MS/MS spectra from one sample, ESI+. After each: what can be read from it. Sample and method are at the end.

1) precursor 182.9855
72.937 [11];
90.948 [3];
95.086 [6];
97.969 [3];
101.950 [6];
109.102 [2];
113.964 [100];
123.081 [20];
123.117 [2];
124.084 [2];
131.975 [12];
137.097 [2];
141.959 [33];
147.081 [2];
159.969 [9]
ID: Likely inorganic or metal-containing ion. Confidence 0.80. Retention 310 s.

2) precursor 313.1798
83.085 [1];
91.890 [2];
95.086 [2];
97.065 [2];
105.034 [4] C7H5O+;
109.101 [1];
121.102 [2];
123.080 [2];
123.117 [2];
135.081 [1];
149.060 [44] C9H9O2+;
149.133 [2] C11H17+;
191.108 [1];
229.087 [2] C14H13O3+;
253.956 [1];
268.263 [2];
271.133 [2] C17H19O3+;
313.180 [100] C20H25O3+ (precursor)
ID: Ion C20H25O3+, likely [M+H]+ of C20H24O3; structure open. Confidence 0.72. Retention 306 s.

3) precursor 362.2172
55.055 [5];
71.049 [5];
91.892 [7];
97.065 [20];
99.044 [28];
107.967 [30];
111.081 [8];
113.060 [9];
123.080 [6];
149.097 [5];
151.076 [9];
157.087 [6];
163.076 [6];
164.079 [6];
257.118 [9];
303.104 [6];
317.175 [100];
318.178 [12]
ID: Composition C17H32NO7+; not identified further. A better scan would help confirm this. Much of the strong signal is not assigned to this ion. Retention 305 s.

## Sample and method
Organism: Homo sapiens
MS platform: Q Exactive
Sample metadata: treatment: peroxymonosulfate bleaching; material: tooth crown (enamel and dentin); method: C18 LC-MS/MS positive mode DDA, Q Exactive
Project: phase 3 300 human teeth samples
Keywords: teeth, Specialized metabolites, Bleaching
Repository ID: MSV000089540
